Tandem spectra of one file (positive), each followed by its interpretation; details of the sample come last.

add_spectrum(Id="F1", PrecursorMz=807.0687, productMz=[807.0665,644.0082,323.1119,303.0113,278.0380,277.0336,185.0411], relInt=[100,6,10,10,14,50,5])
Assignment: Likely formula C34H24O22 ([M+Na]+, ion C34H24NaO22+). (p = 0.88). RT = 3.0 min.
Candidates for C34H24O22 [M+Na]+, with the chance of each: Pedunculagin, O=C1OCC2OC(O)C3OC(=O)c4cc(O)c(O)c(O)c4-c4c(cc(O)c(O)c4O)C(=O)OC3C2OC(=O)c2cc(O)c(O)c(O)c2-c2c1cc(O)c(O)c2O, p=28% | O=C1OCC2OC(O)C3OC(=O)c4cc(O)c(O)c(O)c4-c4c(cc(O)c(O)c4O)C(=O)OC2C3OC(=O)c2cc(O)c(O)c(O)c2-c2c1cc(O)c(O)c2O, p=3% | none of these, p=69%

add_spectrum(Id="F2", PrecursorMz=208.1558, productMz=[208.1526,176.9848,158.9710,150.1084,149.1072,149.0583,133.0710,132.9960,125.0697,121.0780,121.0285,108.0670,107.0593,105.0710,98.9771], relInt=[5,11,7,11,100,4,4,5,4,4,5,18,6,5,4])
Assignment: Best ion formula, uncertain: C10H18N5+. This spectrum alone may not be enough to confirm it. (p = 0.76). RT = 3.0 min

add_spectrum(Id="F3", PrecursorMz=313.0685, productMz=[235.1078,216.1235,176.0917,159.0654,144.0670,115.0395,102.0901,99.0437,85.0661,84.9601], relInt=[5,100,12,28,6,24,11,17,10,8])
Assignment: Ion formula C15H14NaO6+; adduct and structure open. Another ion of the same compound would help confirm this. Much of the strong signal is not assigned to this ion. RT = 3.2 min

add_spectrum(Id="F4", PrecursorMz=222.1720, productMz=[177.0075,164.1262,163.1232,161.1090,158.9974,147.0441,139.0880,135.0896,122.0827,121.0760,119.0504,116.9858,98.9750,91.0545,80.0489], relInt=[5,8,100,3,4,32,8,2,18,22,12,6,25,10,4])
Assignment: Likely formula C11H19N5 ([M+H]+, ion C11H20N5+). A better scan would help confirm this. (p = 0.91). RT = 3.3 min

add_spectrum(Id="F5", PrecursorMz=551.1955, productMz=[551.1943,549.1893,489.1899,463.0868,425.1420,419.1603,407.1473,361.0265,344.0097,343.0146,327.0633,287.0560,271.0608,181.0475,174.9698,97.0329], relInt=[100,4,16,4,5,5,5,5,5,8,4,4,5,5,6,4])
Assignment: Ion formula C21H36NaO15+; adduct and structure open. A better scan would help confirm this. RT = 3.5 min

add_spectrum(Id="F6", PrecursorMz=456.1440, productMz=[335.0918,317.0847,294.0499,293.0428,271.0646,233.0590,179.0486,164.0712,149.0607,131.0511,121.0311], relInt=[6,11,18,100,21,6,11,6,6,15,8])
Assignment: Ion formula C19H26N3O8S+; adduct and structure open. A better scan would help confirm this. RT = 3.5 min

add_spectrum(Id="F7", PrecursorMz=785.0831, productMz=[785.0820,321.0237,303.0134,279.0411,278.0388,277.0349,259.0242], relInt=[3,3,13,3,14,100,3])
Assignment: Likely formula C34H24O22 ([M+H]+, ion C34H25O22+). Likely class: Tannins. (p = 0.98). RT = 3.8 min.
Candidates for C34H24O22 [M+H]+, with the chance of each: Pedunculagin, O=C1OCC2OC(O)C3OC(=O)c4cc(O)c(O)c(O)c4-c4c(cc(O)c(O)c4O)C(=O)OC3C2OC(=O)c2cc(O)c(O)c(O)c2-c2c1cc(O)c(O)c2O, p=30% | none of these, p=70%

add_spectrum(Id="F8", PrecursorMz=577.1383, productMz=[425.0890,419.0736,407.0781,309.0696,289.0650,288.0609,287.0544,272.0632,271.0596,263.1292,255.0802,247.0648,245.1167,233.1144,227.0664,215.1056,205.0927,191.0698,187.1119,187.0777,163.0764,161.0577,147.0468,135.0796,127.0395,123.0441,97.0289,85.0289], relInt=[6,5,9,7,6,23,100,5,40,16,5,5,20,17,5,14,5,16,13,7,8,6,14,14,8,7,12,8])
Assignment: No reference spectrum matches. No formula scored well. By mass alone: 127.0395 C6H7O3+, 123.0441 C7H7O2+, 97.0289 C5H5O2+, 85.0289 C4H5O2+. RT = 3.9 min

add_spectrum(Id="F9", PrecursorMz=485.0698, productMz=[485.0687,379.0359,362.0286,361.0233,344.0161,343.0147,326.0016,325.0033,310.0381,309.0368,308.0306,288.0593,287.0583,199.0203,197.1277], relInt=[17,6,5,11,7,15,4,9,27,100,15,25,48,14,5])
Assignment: Tentatively Luteolin 7-glucuronide, O=C(O)C1OC(Oc2cc(O)c3c(=O)cc(-c4ccc(O)c(O)c4)oc3c2)C(O)C(O)C1O or a related isomer (C21H18O12, [M+Na]+). RT = 4.3 min

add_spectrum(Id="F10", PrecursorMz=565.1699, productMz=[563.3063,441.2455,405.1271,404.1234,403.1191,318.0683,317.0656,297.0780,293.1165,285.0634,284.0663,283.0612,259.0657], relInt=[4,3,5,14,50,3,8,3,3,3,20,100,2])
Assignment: Best ion formula, uncertain: C30H29O11+. (p = 0.65). RT = 4.5 min

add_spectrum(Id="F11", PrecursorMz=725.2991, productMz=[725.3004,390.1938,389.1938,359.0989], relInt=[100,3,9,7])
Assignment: Likely formula C33H50O16 ([M+Na]+, ion C33H50NaO16+). (p = 0.71). RT = 4.5 min

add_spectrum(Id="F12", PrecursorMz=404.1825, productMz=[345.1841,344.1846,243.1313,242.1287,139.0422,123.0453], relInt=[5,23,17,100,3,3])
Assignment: Best ion formula, uncertain: C20H26N3O6+. (p = 0.64). RT = 4.7 min.
Candidates for C20H25N3O6 [M+H]+, with the chance of each: Cc1cc(C2CC2)nc(Nc2ccc(OC3OC(CO)C(O)C(O)C3O)cc2)n1 (in silico), p=16% | none of these, p=84%

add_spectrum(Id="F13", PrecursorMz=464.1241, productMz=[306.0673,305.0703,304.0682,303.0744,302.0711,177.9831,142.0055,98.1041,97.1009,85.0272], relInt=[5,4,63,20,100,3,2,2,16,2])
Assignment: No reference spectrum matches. No formula scored well. Mass differences fit C6H10O5 to 302.0711. By mass alone: 97.1009 C7H13+. RT = 5.3 min

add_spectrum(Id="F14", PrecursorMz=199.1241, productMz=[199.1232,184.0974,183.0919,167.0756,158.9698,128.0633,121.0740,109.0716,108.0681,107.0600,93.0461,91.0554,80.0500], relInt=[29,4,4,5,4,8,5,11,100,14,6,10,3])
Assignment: Best ion formula, uncertain: C13H15N2+. This spectrum alone may not be enough to confirm it. (p = 0.56). RT = 5.6 min

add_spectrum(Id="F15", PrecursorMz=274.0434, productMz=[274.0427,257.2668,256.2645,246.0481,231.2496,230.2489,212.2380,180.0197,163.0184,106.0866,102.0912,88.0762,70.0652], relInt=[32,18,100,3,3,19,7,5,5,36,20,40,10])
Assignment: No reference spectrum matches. No formula scored well. By mass alone: 70.0652 C4H8N+. RT = 5.9 min

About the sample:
Source given for the study: food metagenome
Instrument: maXis
Preparation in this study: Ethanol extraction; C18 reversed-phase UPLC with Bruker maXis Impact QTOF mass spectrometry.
Material: food
Extract: ethanol
Method: C18 RP-UPLC, Bruker maXis Impact QTOF
Data set: ONR - Human Diet - QTOF
Keywords: food
